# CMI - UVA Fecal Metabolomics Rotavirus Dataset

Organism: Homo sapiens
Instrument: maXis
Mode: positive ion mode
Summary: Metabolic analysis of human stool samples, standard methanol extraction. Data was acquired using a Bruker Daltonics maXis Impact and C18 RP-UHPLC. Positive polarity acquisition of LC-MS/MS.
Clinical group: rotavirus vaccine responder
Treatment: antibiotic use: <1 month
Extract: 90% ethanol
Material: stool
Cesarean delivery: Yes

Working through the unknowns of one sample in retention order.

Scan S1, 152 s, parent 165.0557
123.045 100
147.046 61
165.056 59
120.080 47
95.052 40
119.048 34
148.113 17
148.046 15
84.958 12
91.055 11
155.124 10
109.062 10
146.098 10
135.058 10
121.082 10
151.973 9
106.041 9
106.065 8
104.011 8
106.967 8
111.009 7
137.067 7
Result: Losses from the precursor: H2O to 147.046, C2H2O to 123.045, C2H2O3 to 91.055. Small ions: 123.045 C7H7O2+, 91.055 C7H7+. Formula: undetermined. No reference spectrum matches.

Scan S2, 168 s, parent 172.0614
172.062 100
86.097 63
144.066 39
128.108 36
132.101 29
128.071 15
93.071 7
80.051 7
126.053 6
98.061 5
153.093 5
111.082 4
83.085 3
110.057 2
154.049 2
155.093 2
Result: Composition C7H10NO4+; not identified further. May be an in-source fragment.

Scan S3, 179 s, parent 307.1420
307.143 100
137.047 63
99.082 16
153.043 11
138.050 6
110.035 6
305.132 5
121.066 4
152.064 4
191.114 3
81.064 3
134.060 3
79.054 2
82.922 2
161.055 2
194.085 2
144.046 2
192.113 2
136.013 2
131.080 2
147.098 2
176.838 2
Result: C14H19N4O4+; most likely C14H18N4O4 as [M+H]+. No structure assigned. Estimated probability 0.80.
Peak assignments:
- 99.082 C6H11O+
- 110.035 C4H4N3O+
- 121.066 C8H9O+
- 134.060 C8H8NO+
- 137.047 C5H5N4O+
- 153.043 C7H7NO3+•
- 191.114 C6H15N4O3+
- 307.143 C14H19N4O4+ (precursor)
Possible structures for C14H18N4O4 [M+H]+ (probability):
- CCCC(=O)C(O)C1CCC(n2cnc3c(=O)[nH]cnc32)O1: 0.14
- CC(C)C(=O)OCC1CCC(n2cnc3c(=O)[nH]cnc32)O1: 0.08
- CCCC(=O)OCC1CCC(n2cnc3c(=O)[nH]cnc32)O1: 0.06
- other: 0.72

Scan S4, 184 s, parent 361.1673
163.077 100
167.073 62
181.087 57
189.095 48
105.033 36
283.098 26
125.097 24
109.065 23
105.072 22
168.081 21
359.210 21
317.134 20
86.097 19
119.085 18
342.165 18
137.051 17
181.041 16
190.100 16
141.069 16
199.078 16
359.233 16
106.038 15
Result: Possibly a dimer of the ion at 181.087. Small ions: 119.085 C9H11+, 109.065 C7H9O+, 86.097 C5H12N+. Formula: undetermined. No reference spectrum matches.

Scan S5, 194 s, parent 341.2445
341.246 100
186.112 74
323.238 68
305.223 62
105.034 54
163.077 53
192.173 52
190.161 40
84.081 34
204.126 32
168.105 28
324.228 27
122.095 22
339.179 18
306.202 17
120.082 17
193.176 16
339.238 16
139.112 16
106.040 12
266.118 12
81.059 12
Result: C18H33N2O4+; most likely C18H32N2O4 as [M+H]+. No structure assigned.

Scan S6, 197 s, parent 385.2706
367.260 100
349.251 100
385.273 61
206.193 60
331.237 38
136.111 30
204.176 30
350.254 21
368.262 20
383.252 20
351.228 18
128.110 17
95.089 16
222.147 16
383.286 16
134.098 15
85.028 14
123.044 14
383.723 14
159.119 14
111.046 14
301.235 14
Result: Losses from the precursor: H2O to 367.260. Small ions: 85.028 C4H5O2+. Formula: undetermined. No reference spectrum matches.

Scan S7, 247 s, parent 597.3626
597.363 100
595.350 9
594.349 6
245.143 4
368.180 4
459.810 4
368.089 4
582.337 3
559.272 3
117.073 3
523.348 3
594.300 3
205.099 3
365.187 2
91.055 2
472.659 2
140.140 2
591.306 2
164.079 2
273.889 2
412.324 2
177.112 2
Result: Small ions: 91.055 C7H7+. Formula: undetermined. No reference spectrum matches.

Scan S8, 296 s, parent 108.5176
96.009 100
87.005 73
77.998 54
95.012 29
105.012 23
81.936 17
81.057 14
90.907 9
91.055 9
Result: Formula: undetermined. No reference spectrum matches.

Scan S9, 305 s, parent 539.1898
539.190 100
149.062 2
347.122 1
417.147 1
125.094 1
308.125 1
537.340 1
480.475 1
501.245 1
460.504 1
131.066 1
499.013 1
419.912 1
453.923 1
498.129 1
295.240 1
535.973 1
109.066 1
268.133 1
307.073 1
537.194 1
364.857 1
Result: Composition C27H32NaO10+; not identified further. This ion alone may not settle the call.

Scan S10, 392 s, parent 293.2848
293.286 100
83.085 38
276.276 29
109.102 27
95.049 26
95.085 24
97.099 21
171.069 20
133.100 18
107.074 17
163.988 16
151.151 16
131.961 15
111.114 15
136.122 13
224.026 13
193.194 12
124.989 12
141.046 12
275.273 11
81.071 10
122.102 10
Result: Tentative composition C20H37O+.

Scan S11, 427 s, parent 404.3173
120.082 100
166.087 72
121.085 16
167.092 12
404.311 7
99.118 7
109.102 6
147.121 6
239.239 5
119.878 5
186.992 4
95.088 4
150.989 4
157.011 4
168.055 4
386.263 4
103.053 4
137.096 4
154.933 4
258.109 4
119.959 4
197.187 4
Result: Tentative composition C23H43NNaO3+. This ion alone may not settle the call. Estimated probability 0.59.
Peak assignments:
- 99.118 C7H15+
- 109.102 C8H13+
- 120.082 C8H10N+
- 166.087 C9H12NO2+
- 239.239 C16H31O+
- 404.311 C23H43NNaO3+ (precursor)

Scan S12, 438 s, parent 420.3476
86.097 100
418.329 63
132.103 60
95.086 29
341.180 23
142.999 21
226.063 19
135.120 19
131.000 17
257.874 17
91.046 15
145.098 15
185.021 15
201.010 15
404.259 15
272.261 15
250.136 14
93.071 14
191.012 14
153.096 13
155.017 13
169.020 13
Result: Tentative composition C26H46NO3+. Some main peaks are unassigned, so the spectrum may be mixed.

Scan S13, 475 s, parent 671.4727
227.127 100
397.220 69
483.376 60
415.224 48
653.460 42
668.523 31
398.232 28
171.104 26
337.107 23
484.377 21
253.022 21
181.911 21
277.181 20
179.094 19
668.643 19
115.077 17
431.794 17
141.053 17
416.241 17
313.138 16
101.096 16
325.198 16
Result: Tentative composition C37H67O10+. This scan alone may not settle the call. Some main peaks are unassigned, so the spectrum may be mixed.

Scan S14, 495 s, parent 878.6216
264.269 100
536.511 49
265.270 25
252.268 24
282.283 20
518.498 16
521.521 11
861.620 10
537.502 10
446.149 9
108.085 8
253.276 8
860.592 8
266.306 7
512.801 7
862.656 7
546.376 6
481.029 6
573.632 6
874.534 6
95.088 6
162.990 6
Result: Tentatively the lipid Hex2Cer 34:1;O3 (C46H87NO14, [M+H]+). This scan alone may not settle the call. Estimated probability 0.69.
Peak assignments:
- 264.269 C18H34N+
- 518.498 C34H64NO2+
- 861.620 C46H87NO13+•

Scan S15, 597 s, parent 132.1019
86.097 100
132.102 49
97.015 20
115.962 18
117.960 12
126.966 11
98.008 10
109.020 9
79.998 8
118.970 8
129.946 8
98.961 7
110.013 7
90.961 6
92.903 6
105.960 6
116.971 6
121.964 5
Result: C6H14NO2+; most likely C6H13NO2 as [M+H]+. No structure assigned. Likely class: Carboxylic acids and derivatives. This scan alone may not settle the call. Estimated probability 0.81.
Peak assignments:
- 86.097 C5H12N+ (CH2O2 lost)
- 132.102 C6H14NO2+ (precursor)
Possible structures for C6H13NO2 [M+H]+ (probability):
- Leucine, CC(C)CC(N)C(=O)O: 0.08
- Isoleucine, CCC(C)C(N)C(=O)O: 0.03
- other: 0.89
